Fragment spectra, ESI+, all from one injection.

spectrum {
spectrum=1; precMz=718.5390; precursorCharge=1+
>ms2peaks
(575.5035 : 1.000) (C37H67O4+)
(81.0701 : 0.220) (C6H9+)
(95.0856 : 0.219) (C7H11+)
(169.0264 : 0.153) (C4H10O5P+)
(109.1012 : 0.068) (C8H13+)
(83.0856 : 0.067) (C6H11+)
(113.0002 : 0.051) (CH6O4P+)
(337.2720 : 0.041)
(93.0697 : 0.039)
(243.9259 : 0.039)
}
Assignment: Tentatively 1-palmitoyl-2-linoleoyl-glycero-3-phosphoethanol, CCCCCC=CCC=CCCCCCCCC(=O)OC(COC(=O)CCCCCCCCCCCCCCC)COP(=O)(O)OCC or a related isomer (C39H73O8P, [M+NH4]+). Confidence 0.65. tR 6.2 min.
Ranked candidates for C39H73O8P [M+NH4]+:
- 1-palmitoyl-2-linoleoyl-glycero-3-phosphoethanol, CCCCCC=CCC=CCCCCCCCC(=O)OC(COC(=O)CCCCCCCCCCCCCCC)COP(=O)(O)OCC: 0.65
- CCCCCC=CCC=CCCCCCCCC(=O)OCC(COP(=O)(O)OCC)OC(=O)CCCCCCCCCCCCCCC: 0.10
- CCCCCCCC=CCCCCCCCC(=O)OCC(COP(=O)(O)OCC)OC(=O)CCCCCCCC=CCCCCCCC: 0.03
- none of these: 0.22

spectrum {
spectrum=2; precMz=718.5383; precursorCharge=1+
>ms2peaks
(575.5035 : 1.000) (C37H67O4+)
(81.0700 : 0.225) (C6H9+)
(95.0855 : 0.208) (C7H11+)
(169.0264 : 0.093) (C4H10O5P+)
(109.1009 : 0.055) (C8H13+)
(490.1425 : 0.055)
(85.1014 : 0.052) (C6H13+)
(313.2722 : 0.048)
(239.2362 : 0.046) (C16H31O+)
(616.1180 : 0.041)
}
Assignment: Tentatively 1-palmitoyl-2-linoleoyl-glycero-3-phosphoethanol, CCCCCC=CCC=CCCCCCCCC(=O)OC(COC(=O)CCCCCCCCCCCCCCC)COP(=O)(O)OCC or a related isomer (C39H73O8P, [M+NH4]+). Likely class: Glycerophospholipids. Confidence 0.65. tR 6.1 min.
Ranked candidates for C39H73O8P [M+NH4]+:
- 1-palmitoyl-2-linoleoyl-glycero-3-phosphoethanol, CCCCCC=CCC=CCCCCCCCC(=O)OC(COC(=O)CCCCCCCCCCCCCCC)COP(=O)(O)OCC: 0.65
- CCCCCC=CCC=CCCCCCCCC(=O)OCC(COP(=O)(O)OCC)OC(=O)CCCCCCCCCCCCCCC: 0.10
- CCCCCCCC=CCCCCCCCC(=O)OCC(COP(=O)(O)OCC)OC(=O)CCCCCCCC=CCCCCCCC: 0.03
- none of these: 0.22

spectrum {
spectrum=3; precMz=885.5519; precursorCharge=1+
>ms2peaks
(547.2339 : 1.000) (C33H31N4O4+)
(607.2557 : 0.651) (C35H35N4O6+)
(606.2465 : 0.170) (C35H34N4O6+•)
(579.2598 : 0.132) (C34H35N4O5+)
(885.5505 : 0.122) (C55H73N4O6+ (precursor))
(519.2413 : 0.101)
(475.2115 : 0.072)
(546.2236 : 0.053)
(474.2018 : 0.045) (C27H28N3O5+)
(857.5692 : 0.036)
}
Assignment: Tentatively Pheophytin-b, C=Cc1c(C)c2cc3nc(c4c5[nH]c(cc6nc(cc1[nH]2)C(C=O)=C6CC)c(C)c5C(=O)C4C(=O)OC)C(CCC(=O)OCC=C(C)CCCC(C)CCCC(C)CCCC(C)C)C3C or a related isomer (C55H72N4O6, [M+H]+). Likely class: Tetrapyrroles and derivatives. Confidence 0.65. tR 6.1 min.
Ranked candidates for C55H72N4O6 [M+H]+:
- Pheophytin-b, C=Cc1c(C)c2cc3nc(c4c5[nH]c(cc6nc(cc1[nH]2)C(C=O)=C6CC)c(C)c5C(=O)C4C(=O)OC)C(CCC(=O)OCC=C(C)CCCC(C)CCCC(C)CCCC(C)C)C3C: 0.65
- none of these: 0.35

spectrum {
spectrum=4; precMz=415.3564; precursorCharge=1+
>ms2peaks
(151.0754 : 1.000) (C9H11O2+)
(177.0910 : 0.382) (C11H13O2+)
(191.1068 : 0.259) (C12H15O2+)
(205.1227 : 0.201) (C13H17O2+)
(415.3564 : 0.079) (C28H47O2+ (precursor))
(165.0915 : 0.038)
(149.0951 : 0.030)
(135.0803 : 0.029)
(95.0855 : 0.028)
}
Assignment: Ion formula probably C28H47O2+. Likely class: Prenol lipids. Confidence 0.87. tR 6.3 min.
Ranked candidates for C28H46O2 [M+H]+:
- CC(C)=CCCC(C)CCCC(C)CCCC1(C)CCc2cc(O)c(C)c(C)c2O1: 0.28
- CC(C)=CCCC(C)CCCC(C)CCCC1(C)CCc2c(C)c(O)cc(C)c2O1: 0.13
- none of these: 0.59

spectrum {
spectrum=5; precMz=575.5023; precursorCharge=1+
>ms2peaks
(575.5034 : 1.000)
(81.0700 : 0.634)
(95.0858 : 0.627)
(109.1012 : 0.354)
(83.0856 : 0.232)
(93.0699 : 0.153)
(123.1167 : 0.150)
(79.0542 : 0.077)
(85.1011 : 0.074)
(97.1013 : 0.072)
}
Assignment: Small ions: 123.1167 C9H15+, 109.1012 C8H13+, 97.1013 C7H13+, 95.0858 C7H11+, 93.0699 C7H9+, 85.1011 C6H13+, 83.0856 C6H11+, 81.0700 C6H9+, 79.0542 C6H7+. Ranked ion formulas (unconfirmed): C37H67O4+, score 0.38. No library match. tR 6.1 min.

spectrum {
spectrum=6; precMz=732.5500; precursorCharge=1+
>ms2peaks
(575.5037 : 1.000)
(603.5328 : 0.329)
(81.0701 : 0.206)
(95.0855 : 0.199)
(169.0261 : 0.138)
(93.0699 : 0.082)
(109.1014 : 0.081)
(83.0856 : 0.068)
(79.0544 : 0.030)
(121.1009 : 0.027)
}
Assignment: Small ions: 109.1014 C8H13+, 95.0855 C7H11+, 93.0699 C7H9+, 83.0856 C6H11+, 81.0701 C6H9+. Formula: undetermined. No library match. tR 6.1 min.

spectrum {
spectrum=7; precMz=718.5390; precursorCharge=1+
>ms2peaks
(575.5031 : 1.000) (C37H67O4+)
(95.0856 : 0.233) (C7H11+)
(81.0701 : 0.202) (C6H9+)
(169.0260 : 0.177) (C4H10O5P+)
(109.1014 : 0.117) (C8H13+)
(589.5167 : 0.113)
(575.5880 : 0.066)
(123.1166 : 0.064) (C9H15+)
(112.9996 : 0.046) (CH6O4P+)
(83.0855 : 0.043) (C6H11+)
}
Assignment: Tentatively 1-palmitoyl-2-linoleoyl-glycero-3-phosphoethanol, CCCCCC=CCC=CCCCCCCCC(=O)OC(COC(=O)CCCCCCCCCCCCCCC)COP(=O)(O)OCC or a related isomer (C39H73O8P, [M+NH4]+). Likely class: Glycerophospholipids. Confidence 0.64. tR 6.0 min.
Ranked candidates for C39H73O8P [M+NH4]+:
- 1-palmitoyl-2-linoleoyl-glycero-3-phosphoethanol, CCCCCC=CCC=CCCCCCCCC(=O)OC(COC(=O)CCCCCCCCCCCCCCC)COP(=O)(O)OCC: 0.64
- CCCCCC=CCC=CCCCCCCCC(=O)OCC(COP(=O)(O)OCC)OC(=O)CCCCCCCCCCCCCCC: 0.10
- CCCCCCCC=CCCCCCCCC(=O)OCC(COP(=O)(O)OCC)OC(=O)CCCCCCCC=CCCCCCCC: 0.03
- none of these: 0.23

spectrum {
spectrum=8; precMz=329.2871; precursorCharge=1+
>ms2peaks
(329.2873 : 1.000) (C20H41OS+ (precursor))
(83.0857 : 0.129) (C6H11+)
(97.1012 : 0.120) (C7H13+)
(87.0265 : 0.043) (C4H7S+)
(85.1014 : 0.033) (C6H13+)
(244.2697 : 0.027)
(95.0857 : 0.026) (C7H11+)
(197.1633 : 0.024)
(263.0452 : 0.024)
}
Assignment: Ion formula probably C20H41OS+. This scan alone may not settle the call. Confidence 0.88. tR 6.0 min.

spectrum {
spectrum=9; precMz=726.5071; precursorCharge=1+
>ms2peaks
(597.4877 : 1.000)
(95.0856 : 0.249) (C7H11+)
(81.0700 : 0.237) (C6H9+)
(93.0701 : 0.155) (C7H9+)
(121.1012 : 0.118) (C9H13+)
(79.0545 : 0.112) (C6H7+)
(107.0856 : 0.094) (C8H11+)
(109.1011 : 0.084) (C8H13+)
(169.0261 : 0.075) (C4H10O5P+)
(135.1166 : 0.069) (C10H15+)
}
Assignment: Tentatively CCC=CCC=CCC=CCCCCCCCC(=O)OC(COC(=O)CCCCCCCC=CCC=CCCCCC)COP(=O)(O)OC or a related isomer (C40H69O8P, [M+NH4]+). Likely class: Glycerophospholipids. Confidence 0.66. tR 5.9 min.
Ranked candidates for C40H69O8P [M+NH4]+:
- CCC=CCC=CCC=CCCCCCCCC(=O)OC(COC(=O)CCCCCCCC=CCC=CCCCCC)COP(=O)(O)OC: 0.66
- CCC=CCC=CCC=CCCCCCCCCCC(=O)OC(COC(=O)CCCCCCCC=CCC=CCCC)COP(=O)(O)OC: 0.04
- none of these: 0.30

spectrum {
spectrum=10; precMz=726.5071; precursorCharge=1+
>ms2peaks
(597.4877 : 1.000)
(81.0701 : 0.261) (C6H9+)
(95.0855 : 0.260) (C7H11+)
(93.0699 : 0.169) (C7H9+)
(109.1012 : 0.140) (C8H13+)
(107.0854 : 0.118) (C8H11+)
(79.0543 : 0.118) (C6H7+)
(121.1013 : 0.106) (C9H13+)
(135.1167 : 0.096) (C10H15+)
(119.0857 : 0.079) (C9H11+)
}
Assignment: Tentatively CCC=CCC=CCC=CCCCCCCCC(=O)OC(COC(=O)CCCCCCCC=CCC=CCCCCC)COP(=O)(O)OC or a related isomer (C40H69O8P, [M+NH4]+). Likely class: Glycerophospholipids. Confidence 0.66. tR 6.3 min.
Ranked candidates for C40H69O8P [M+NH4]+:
- CCC=CCC=CCC=CCCCCCCCC(=O)OC(COC(=O)CCCCCCCC=CCC=CCCCCC)COP(=O)(O)OC: 0.66
- CCC=CCC=CCC=CCCCCCCCCCC(=O)OC(COC(=O)CCCCCCCC=CCC=CCCC)COP(=O)(O)OC: 0.04
- none of these: 0.30

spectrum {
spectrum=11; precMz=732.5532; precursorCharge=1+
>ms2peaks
(575.5026 : 1.000) (C37H67O4+)
(603.5325 : 0.329)
(95.0856 : 0.248) (C7H11+)
(81.0700 : 0.246) (C6H9+)
(169.0255 : 0.191) (C4H10O5P+)
(109.1012 : 0.096) (C8H13+)
(85.1013 : 0.054) (C6H13+)
(79.0545 : 0.041) (C6H7+)
(97.1013 : 0.041) (C7H13+)
(123.1174 : 0.036)
}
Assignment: Likely formula C40H75O8P ([M+NH4]+, ion C40H79NO8P+). Likely class: Glycerophospholipids. Confidence 0.97. tR 6.3 min.
Ranked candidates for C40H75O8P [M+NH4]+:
- CCCCCC=CCC=CCCCCCCCC(=O)OC(COC(=O)CCCCCCCCCCCCCCC)COP(=O)(O)OCCC: 0.30
- CCCCCC=CCC=CCCCCCCCCCC(=O)OC(COC(=O)CCCCCCCCCCCCCCC)COP(=O)(O)OC: 0.15
- CCCCCCCCC=CCCCCCCCC(=O)OCC(COP(=O)(O)OC)OC(=O)CCCCCCCC=CCCCCCCCC: 0.12
- none of these: 0.43

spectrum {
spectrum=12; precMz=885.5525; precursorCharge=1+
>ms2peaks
(547.2336 : 1.000) (C33H31N4O4+)
(607.2552 : 0.589) (C35H35N4O6+)
(606.2474 : 0.130) (C35H34N4O6+•)
(579.2600 : 0.109) (C34H35N4O5+)
(519.2396 : 0.108) (C32H31N4O3+)
(885.5507 : 0.079) (C55H73N4O6+ (precursor))
(475.2063 : 0.050) (C36H27O+)
(473.1939 : 0.046)
(857.5627 : 0.044)
(474.2008 : 0.038)
}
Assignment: Tentatively Pheophytin-b, C=Cc1c(C)c2cc3nc(c4c5[nH]c(cc6nc(cc1[nH]2)C(C=O)=C6CC)c(C)c5C(=O)C4C(=O)OC)C(CCC(=O)OCC=C(C)CCCC(C)CCCC(C)CCCC(C)C)C3C or a related isomer (C55H72N4O6, [M+H]+). Likely class: Tetrapyrroles and derivatives. Confidence 0.66. tR 6.3 min.
Ranked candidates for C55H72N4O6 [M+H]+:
- Pheophytin-b, C=Cc1c(C)c2cc3nc(c4c5[nH]c(cc6nc(cc1[nH]2)C(C=O)=C6CC)c(C)c5C(=O)C4C(=O)OC)C(CCC(=O)OCC=C(C)CCCC(C)CCCC(C)CCCC(C)C)C3C: 0.66
- none of these: 0.34

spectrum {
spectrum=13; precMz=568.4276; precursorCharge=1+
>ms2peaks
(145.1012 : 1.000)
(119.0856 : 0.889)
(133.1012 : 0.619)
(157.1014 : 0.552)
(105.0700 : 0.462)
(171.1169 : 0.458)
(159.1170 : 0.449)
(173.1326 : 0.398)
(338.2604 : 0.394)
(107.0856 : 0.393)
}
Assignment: Small ions: 173.1326 C13H17+, 171.1169 C13H15+, 159.1170 C12H15+, 157.1014 C12H13+, 145.1012 C11H13+, 133.1012 C10H13+, 119.0856 C9H11+, 107.0856 C8H11+, 105.0700 C8H9+. Ranked ion formulas (unconfirmed): C36H59NO2P+, score 0.10. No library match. tR 6.0 min.

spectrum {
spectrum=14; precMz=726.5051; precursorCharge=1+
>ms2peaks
(597.4878 : 1.000)
(95.0856 : 0.296) (C7H11+)
(81.0700 : 0.282) (C6H9+)
(93.0700 : 0.208) (C7H9+)
(79.0545 : 0.154) (C6H7+)
(107.0856 : 0.145) (C8H11+)
(121.1012 : 0.141) (C9H13+)
(135.1167 : 0.103) (C10H15+)
(133.1010 : 0.100) (C10H13+)
(91.0543 : 0.098) (C7H7+)
}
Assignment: Tentatively CCC=CCC=CCC=CCCCCCCCC(=O)OC(COC(=O)CCCCCCCC=CCC=CCCCCC)COP(=O)(O)OC or a related isomer (C40H69O8P, [M+NH4]+). Confidence 0.66. tR 5.9 min.
Ranked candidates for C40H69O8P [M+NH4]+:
- CCC=CCC=CCC=CCCCCCCCC(=O)OC(COC(=O)CCCCCCCC=CCC=CCCCCC)COP(=O)(O)OC: 0.66
- CCC=CCC=CCC=CCCCCCCCCCC(=O)OC(COC(=O)CCCCCCCC=CCC=CCCC)COP(=O)(O)OC: 0.04
- none of these: 0.30

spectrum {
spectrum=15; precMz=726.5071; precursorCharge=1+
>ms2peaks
(597.4879 : 1.000)
(81.0701 : 0.277) (C6H9+)
(95.0857 : 0.229) (C7H11+)
(93.0699 : 0.147) (C7H9+)
(121.1013 : 0.127) (C9H13+)
(79.0544 : 0.109) (C6H7+)
(109.1014 : 0.100) (C8H13+)
(107.0855 : 0.094) (C8H11+)
(133.1010 : 0.087) (C10H13+)
(123.1167 : 0.073) (C9H15+)
}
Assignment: Tentatively CCC=CCC=CCC=CCCCCCCCC(=O)OC(COC(=O)CCCCCCCC=CCC=CCCCCC)COP(=O)(O)OC or a related isomer (C40H69O8P, [M+NH4]+). Confidence 0.66. tR 6.4 min.
Ranked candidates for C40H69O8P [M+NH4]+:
- CCC=CCC=CCC=CCCCCCCCC(=O)OC(COC(=O)CCCCCCCC=CCC=CCCCCC)COP(=O)(O)OC: 0.66
- CCC=CCC=CCC=CCCCCCCCCCC(=O)OC(COC(=O)CCCCCCCC=CCC=CCCC)COP(=O)(O)OC: 0.04
- none of these: 0.30

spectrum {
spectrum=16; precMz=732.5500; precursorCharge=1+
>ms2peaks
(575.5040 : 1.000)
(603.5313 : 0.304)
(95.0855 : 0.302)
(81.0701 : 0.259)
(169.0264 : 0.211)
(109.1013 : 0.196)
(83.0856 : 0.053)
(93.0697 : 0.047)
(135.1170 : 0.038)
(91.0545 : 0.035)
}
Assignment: Small ions: 109.1013 C8H13+, 95.0855 C7H11+, 83.0856 C6H11+, 81.0701 C6H9+. Formula: undetermined. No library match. tR 6.0 min.

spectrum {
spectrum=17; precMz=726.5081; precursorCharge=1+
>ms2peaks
(597.4882 : 1.000) (C39H65O4+)
(81.0701 : 0.340) (C6H9+)
(95.0856 : 0.253) (C7H11+)
(93.0699 : 0.222) (C7H9+)
(79.0545 : 0.161) (C6H7+)
(121.1011 : 0.159) (C9H13+)
(107.0856 : 0.133) (C8H11+)
(109.1013 : 0.118) (C8H13+)
(135.1167 : 0.115) (C10H15+)
(133.1012 : 0.091) (C10H13+)
}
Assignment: Tentatively CCC=CCC=CCC=CCCCCCCCC(=O)OC(COC(=O)CCCCCCCC=CCC=CCCCCC)COP(=O)(O)OC or a related isomer (C40H69O8P, [M+NH4]+). Likely class: Glycerophospholipids. Confidence 0.66. tR 6.1 min.
Ranked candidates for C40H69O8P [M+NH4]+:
- CCC=CCC=CCC=CCCCCCCCC(=O)OC(COC(=O)CCCCCCCC=CCC=CCCCCC)COP(=O)(O)OC: 0.66
- CCC=CCC=CCC=CCCCCCCCCCC(=O)OC(COC(=O)CCCCCCCC=CCC=CCCC)COP(=O)(O)OC: 0.04
- none of these: 0.30

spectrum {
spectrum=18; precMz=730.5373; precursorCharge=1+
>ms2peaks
(601.5177 : 1.000) (C39H69O4+)
(573.4875 : 0.841) (C37H65O4+)
(95.0857 : 0.353) (C7H11+)
(81.0700 : 0.313) (C6H9+)
(169.0267 : 0.200) (C4H10O5P+)
(109.1012 : 0.177) (C8H13+)
(93.0698 : 0.143) (C7H9+)
(83.0855 : 0.138) (C6H11+)
(121.1009 : 0.133) (C9H13+)
(107.0853 : 0.114) (C8H11+)
}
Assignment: Ion formula probably C40H77NO8P+. Confidence 0.55. tR 6.3 min.

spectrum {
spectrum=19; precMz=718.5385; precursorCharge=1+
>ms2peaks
(575.5035 : 1.000) (C37H67O4+)
(95.0856 : 0.243) (C7H11+)
(81.0701 : 0.168) (C6H9+)
(109.1013 : 0.122) (C8H13+)
(83.0858 : 0.075) (C6H11+)
(169.0265 : 0.062) (C4H10O5P+)
(93.0701 : 0.050) (C7H9+)
(589.5180 : 0.048) (C38H69O4+)
(313.2724 : 0.046)
(121.1006 : 0.036)
}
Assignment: Tentatively 1-palmitoyl-2-linoleoyl-glycero-3-phosphoethanol, CCCCCC=CCC=CCCCCCCCC(=O)OC(COC(=O)CCCCCCCCCCCCCCC)COP(=O)(O)OCC or a related isomer (C39H73O8P, [M+NH4]+). Confidence 0.65. tR 6.4 min.
Ranked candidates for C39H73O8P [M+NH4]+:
- 1-palmitoyl-2-linoleoyl-glycero-3-phosphoethanol, CCCCCC=CCC=CCCCCCCCC(=O)OC(COC(=O)CCCCCCCCCCCCCCC)COP(=O)(O)OCC: 0.65
- CCCCCC=CCC=CCCCCCCCC(=O)OCC(COP(=O)(O)OCC)OC(=O)CCCCCCCCCCCCCCC: 0.10
- CCCCCCCC=CCCCCCCCC(=O)OCC(COP(=O)(O)OCC)OC(=O)CCCCCCCC=CCCCCCCC: 0.03
- none of these: 0.22

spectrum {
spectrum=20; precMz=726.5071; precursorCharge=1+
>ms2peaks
(597.4879 : 1.000)
(81.0700 : 0.236) (C6H9+)
(93.0699 : 0.189) (C7H9+)
(95.0856 : 0.165) (C7H11+)
(121.1011 : 0.132) (C9H13+)
(79.0544 : 0.112) (C6H7+)
(109.1010 : 0.105) (C8H13+)
(107.0857 : 0.092) (C8H11+)
(169.0262 : 0.090) (C4H10O5P+)
(91.0543 : 0.080) (C7H7+)
}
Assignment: Tentatively CCC=CCC=CCC=CCCCCCCCC(=O)OC(COC(=O)CCCCCCCC=CCC=CCCCCC)COP(=O)(O)OC or a related isomer (C40H69O8P, [M+NH4]+). Likely class: Glycerophospholipids. Confidence 0.66. tR 6.4 min.
Ranked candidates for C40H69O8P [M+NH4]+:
- CCC=CCC=CCC=CCCCCCCCC(=O)OC(COC(=O)CCCCCCCC=CCC=CCCCCC)COP(=O)(O)OC: 0.66
- CCC=CCC=CCC=CCCCCCCCCCC(=O)OC(COC(=O)CCCCCCCC=CCC=CCCC)COP(=O)(O)OC: 0.04
- none of these: 0.30

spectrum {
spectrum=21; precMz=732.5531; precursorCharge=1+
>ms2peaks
(575.5023 : 1.000) (C37H67O4+)
(603.5339 : 0.339) (C39H71O4+)
(81.0699 : 0.294) (C6H9+)
(169.0256 : 0.214) (C4H10O5P+)
(95.0856 : 0.188) (C7H11+)
(109.1012 : 0.131) (C8H13+)
(83.0856 : 0.062) (C6H11+)
(112.9999 : 0.060) (CH6O4P+)
(313.2752 : 0.055)
(123.1168 : 0.055) (C9H15+)
}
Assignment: Likely formula C40H75O8P ([M+NH4]+, ion C40H79NO8P+). Likely class: Glycerophospholipids. Confidence 0.98. tR 6.3 min.
Ranked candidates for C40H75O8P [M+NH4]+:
- CCCCCC=CCC=CCCCCCCCC(=O)OC(COC(=O)CCCCCCCCCCCCCCC)COP(=O)(O)OCCC: 0.30
- CCCCCC=CCC=CCCCCCCCCCC(=O)OC(COC(=O)CCCCCCCCCCCCCCC)COP(=O)(O)OC: 0.15
- CCCCCCCCC=CCCCCCCCC(=O)OCC(COP(=O)(O)OC)OC(=O)CCCCCCCC=CCCCCCCCC: 0.12
- none of these: 0.43

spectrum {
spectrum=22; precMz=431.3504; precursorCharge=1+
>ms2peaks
(167.0703 : 1.000) (C9H11O3+)
(151.0757 : 0.233) (C9H11O2+)
(165.0915 : 0.113) (C10H13O2+)
(193.0859 : 0.110) (C11H13O3+)
(207.1017 : 0.101) (C12H15O3+)
(85.1013 : 0.064) (C6H13+)
(95.0857 : 0.047) (C7H11+)
(137.0598 : 0.047) (C8H9O2+)
(413.3393 : 0.044)
(81.0701 : 0.040) (C6H9+)
}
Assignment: Likely formula C28H46O3 ([M+H]+, ion C28H47O3+). Confidence 0.73. tR 6.4 min.
Ranked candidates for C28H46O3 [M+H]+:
- CC(=CCC1=C(O)C(C)=C(C)C(=O)C1=O)CCCC(C)CCCC(C)CCCC(C)C: 0.25
- CC1=C(C)C2=C(CCC(C)(CCCC(C)CCCC(C)CCCC(C)C)O2)C(=O)C1=O: 0.19
- 2-hexadecyl-2,7,8-trimethyl-3,4-dihydrochromene-5,6-dione, CCCCCCCCCCCCCCCCC1(C)CCC2=C(O1)C(C)=C(C)C(=O)C2=O: 0.03
- none of these: 0.53

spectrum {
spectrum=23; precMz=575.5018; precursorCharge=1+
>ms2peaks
(575.5049 : 1.000) (C37H67O4+ (precursor))
(95.0857 : 0.584) (C7H11+)
(81.0701 : 0.584) (C6H9+)
(109.1013 : 0.225) (C8H13+)
(83.0857 : 0.217) (C6H11+)
(97.1009 : 0.106) (C7H13+)
(123.1165 : 0.105) (C9H15+)
(121.1012 : 0.091) (C9H13+)
(85.1012 : 0.089) (C6H13+)
(93.0695 : 0.086) (C7H9+)
}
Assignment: Ion formula probably C37H67O4+. This spectrum alone may not be enough to confirm it. Confidence 0.75. tR 6.3 min.

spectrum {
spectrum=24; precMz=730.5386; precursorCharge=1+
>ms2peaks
(601.5191 : 1.000) (C39H69O4+)
(573.4883 : 0.924) (C37H65O4+)
(95.0855 : 0.423) (C7H11+)
(81.0701 : 0.363) (C6H9+)
(93.0699 : 0.282) (C7H9+)
(169.0262 : 0.233) (C4H10O5P+)
(109.1012 : 0.223) (C8H13+)
(121.1012 : 0.203) (C9H13+)
(83.0857 : 0.139) (C6H11+)
(79.0544 : 0.133) (C6H7+)
}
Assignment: Ion formula probably C40H77NO8P+. Confidence 0.55. tR 6.0 min.

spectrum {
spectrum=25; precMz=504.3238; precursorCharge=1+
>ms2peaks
(375.1723 : 1.000) (C21H28O4P+)
(431.2351 : 0.434) (C25H36O4P+ (loss of C4H11N))
(319.1093 : 0.395) (C17H20O4P+)
(487.2973 : 0.235) (C29H44O4P+ (loss of NH3))
(263.0467 : 0.194) (C13H12O4P+)
}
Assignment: [M+NH4]+ of C29H43O4P; best candidate, uncertain: CC(C)(C)c1cc2c(c(C(C)(C)C)c1)OP(=O)(O)Oc1c(cc(C(C)(C)C)cc1C(C)(C)C)C2. Confidence 0.63. tR 6.0 min.
Ranked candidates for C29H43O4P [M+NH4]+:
- CC(C)(C)c1cc2c(c(C(C)(C)C)c1)OP(=O)(O)Oc1c(cc(C(C)(C)C)cc1C(C)(C)C)C2: 0.63
- none of these: 0.37

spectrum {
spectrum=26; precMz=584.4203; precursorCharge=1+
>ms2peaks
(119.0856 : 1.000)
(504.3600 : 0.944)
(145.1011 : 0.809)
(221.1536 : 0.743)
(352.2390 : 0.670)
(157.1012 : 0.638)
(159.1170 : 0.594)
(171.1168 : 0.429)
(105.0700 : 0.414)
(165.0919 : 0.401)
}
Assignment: Small ions: 171.1168 C13H15+, 159.1170 C12H15+, 157.1012 C12H13+, 145.1011 C11H13+, 119.0856 C9H11+, 105.0700 C8H9+. Formula: undetermined. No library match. tR 5.9 min.

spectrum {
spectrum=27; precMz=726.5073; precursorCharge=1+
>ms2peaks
(597.4880 : 1.000)
(81.0701 : 0.301) (C6H9+)
(95.0856 : 0.233) (C7H11+)
(93.0700 : 0.212) (C7H9+)
(79.0545 : 0.145) (C6H7+)
(107.0856 : 0.136) (C8H11+)
(121.1010 : 0.132) (C9H13+)
(109.1013 : 0.132) (C8H13+)
(135.1169 : 0.083) (C10H15+)
(105.0699 : 0.076) (C8H9+)
}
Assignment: Tentatively CCC=CCC=CCC=CCCCCCCCC(=O)OC(COC(=O)CCCCCCCC=CCC=CCCCCC)COP(=O)(O)OC or a related isomer (C40H69O8P, [M+NH4]+). Likely class: Glycerophospholipids. Confidence 0.66. tR 6.0 min.
Ranked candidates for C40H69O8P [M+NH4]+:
- CCC=CCC=CCC=CCCCCCCCC(=O)OC(COC(=O)CCCCCCCC=CCC=CCCCCC)COP(=O)(O)OC: 0.66
- CCC=CCC=CCC=CCCCCCCCCCC(=O)OC(COC(=O)CCCCCCCC=CCC=CCCC)COP(=O)(O)OC: 0.04
- none of these: 0.30

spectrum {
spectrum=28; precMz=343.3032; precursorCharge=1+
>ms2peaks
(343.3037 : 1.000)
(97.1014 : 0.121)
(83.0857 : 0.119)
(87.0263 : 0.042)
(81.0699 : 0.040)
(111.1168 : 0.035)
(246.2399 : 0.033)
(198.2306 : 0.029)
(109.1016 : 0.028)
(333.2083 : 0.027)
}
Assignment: Small ions: 111.1168 C8H15+, 109.1016 C8H13+, 97.1014 C7H13+, 83.0857 C6H11+, 81.0699 C6H9+. Formula: undetermined. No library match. tR 6.2 min.

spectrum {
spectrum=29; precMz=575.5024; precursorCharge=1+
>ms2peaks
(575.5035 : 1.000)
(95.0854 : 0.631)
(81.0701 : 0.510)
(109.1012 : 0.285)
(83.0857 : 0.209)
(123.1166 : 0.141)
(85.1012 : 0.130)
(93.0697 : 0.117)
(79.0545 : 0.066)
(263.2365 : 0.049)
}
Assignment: Ranked ion formulas (unconfirmed): C37H67O4+, score 0.56. If right, neutral C37H66O4, [M+H]+. Assuming C37H67O4+: assigned ions: 263.2365 C18H31O+, 123.1166 C9H15+, 109.1012 C8H13+, 95.0854 C7H11+, 93.0697 C7H9+, 85.1012 C6H13+, 83.0857 C6H11+, 81.0701 C6H9+, 79.0545 C6H7+. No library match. tR 6.2 min.

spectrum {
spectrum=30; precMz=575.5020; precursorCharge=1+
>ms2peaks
(575.5032 : 1.000) (C37H67O4+ (precursor))
(95.0856 : 0.871) (C7H11+)
(81.0700 : 0.736) (C6H9+)
(109.1011 : 0.351) (C8H13+)
(123.1169 : 0.203) (C9H15+)
(85.1014 : 0.188) (C6H13+)
(83.0856 : 0.170) (C6H11+)
(93.0702 : 0.160) (C7H9+)
(79.0544 : 0.154) (C6H7+)
(121.1012 : 0.113) (C9H13+)
}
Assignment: Ion formula probably C37H67O4+. This spectrum alone may not be enough to confirm it. Confidence 0.67. tR 6.0 min.

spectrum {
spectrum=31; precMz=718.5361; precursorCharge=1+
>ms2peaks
(575.5033 : 1.000) (C37H67O4+)
(95.0855 : 0.172) (C7H11+)
(169.0259 : 0.152) (C4H10O5P+)
(81.0701 : 0.149) (C6H9+)
(109.1011 : 0.085) (C8H13+)
(83.0857 : 0.082) (C6H11+)
(123.1167 : 0.046) (C9H15+)
(313.2727 : 0.033)
(407.2565 : 0.033)
(263.2375 : 0.029)
}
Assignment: Tentatively 1-palmitoyl-2-linoleoyl-glycero-3-phosphoethanol, CCCCCC=CCC=CCCCCCCCC(=O)OC(COC(=O)CCCCCCCCCCCCCCC)COP(=O)(O)OCC or a related isomer (C39H73O8P, [M+NH4]+). Confidence 0.65. tR 6.4 min.
Ranked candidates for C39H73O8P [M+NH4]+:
- 1-palmitoyl-2-linoleoyl-glycero-3-phosphoethanol, CCCCCC=CCC=CCCCCCCCC(=O)OC(COC(=O)CCCCCCCCCCCCCCC)COP(=O)(O)OCC: 0.65
- CCCCCC=CCC=CCCCCCCCC(=O)OCC(COP(=O)(O)OCC)OC(=O)CCCCCCCCCCCCCCC: 0.10
- CCCCCCCC=CCCCCCCCC(=O)OCC(COP(=O)(O)OCC)OC(=O)CCCCCCCC=CCCCCCCC: 0.03
- none of these: 0.22

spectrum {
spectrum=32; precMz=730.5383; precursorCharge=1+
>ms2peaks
(573.4881 : 1.000) (C37H65O4+)
(601.5188 : 0.840) (C39H69O4+)
(95.0857 : 0.363) (C7H11+)
(81.0701 : 0.255) (C6H9+)
(169.0260 : 0.226) (C4H10O5P+)
(109.1013 : 0.171) (C8H13+)
(93.0698 : 0.146) (C7H9+)
(121.1012 : 0.143) (C9H13+)
(135.1165 : 0.122) (C10H15+)
(107.0857 : 0.105) (C8H11+)
}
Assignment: Likely formula C40H73O8P ([M+NH4]+, ion C40H77NO8P+). Likely class: Glycerophospholipids. Confidence 0.95. tR 6.4 min.
Ranked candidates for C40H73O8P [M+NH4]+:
- CCC=CCC=CCC=CCCCCCCCCCC(=O)OC(COC(=O)CCCCCCCCCCCCCCC)COP(=O)(O)OC: 0.10
- CCC=CCC=CCC=CCCCCCCCC(=O)OC(COC(=O)CCCCCCCCCCCCCCC)COP(=O)(O)OCCC (in silico): 0.05
- CCC=CCC=CCC=CCCCCCCCC(=O)OC(COC(=O)CCCCCCCCCCCCCCCCC)COP(=O)(O)OC: 0.04
- none of these: 0.81

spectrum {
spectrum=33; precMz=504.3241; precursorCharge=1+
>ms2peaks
(375.1722 : 1.000) (C21H28O4P+)
(431.2346 : 0.431) (C25H36O4P+ (loss of C4H11N))
(319.1096 : 0.393) (C17H20O4P+)
(487.2983 : 0.246) (C29H44O4P+ (loss of NH3))
(263.0472 : 0.187) (C13H12O4P+)
}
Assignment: [M+NH4]+ of C29H43O4P; best candidate, uncertain: CC(C)(C)c1cc2c(c(C(C)(C)C)c1)OP(=O)(O)Oc1c(cc(C(C)(C)C)cc1C(C)(C)C)C2. Confidence 0.63. tR 6.2 min.
Ranked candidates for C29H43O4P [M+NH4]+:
- CC(C)(C)c1cc2c(c(C(C)(C)C)c1)OP(=O)(O)Oc1c(cc(C(C)(C)C)cc1C(C)(C)C)C2: 0.63
- none of these: 0.37

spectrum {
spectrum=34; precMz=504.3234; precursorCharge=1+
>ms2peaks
(375.1721 : 1.000) (C21H28O4P+)
(319.1093 : 0.410) (C17H20O4P+)
(431.2347 : 0.396) (C25H36O4P+ (loss of C4H11N))
(487.2974 : 0.227) (C29H44O4P+ (loss of NH3))
(263.0466 : 0.221) (C13H12O4P+)
}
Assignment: [M+NH4]+ of C29H43O4P; best candidate, uncertain: CC(C)(C)c1cc2c(c(C(C)(C)C)c1)OP(=O)(O)Oc1c(cc(C(C)(C)C)cc1C(C)(C)C)C2. Confidence 0.63. tR 6.1 min.
Ranked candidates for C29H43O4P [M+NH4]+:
- CC(C)(C)c1cc2c(c(C(C)(C)C)c1)OP(=O)(O)Oc1c(cc(C(C)(C)C)cc1C(C)(C)C)C2: 0.63
- none of these: 0.37

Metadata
Organism or sample type: Cucumis melo
MS platform: q-exactive
Sample: time: 45 days plant; material: stem; treatment: untreated seeds (control)
Dataset: Bacterized plants 2 - control and 3610
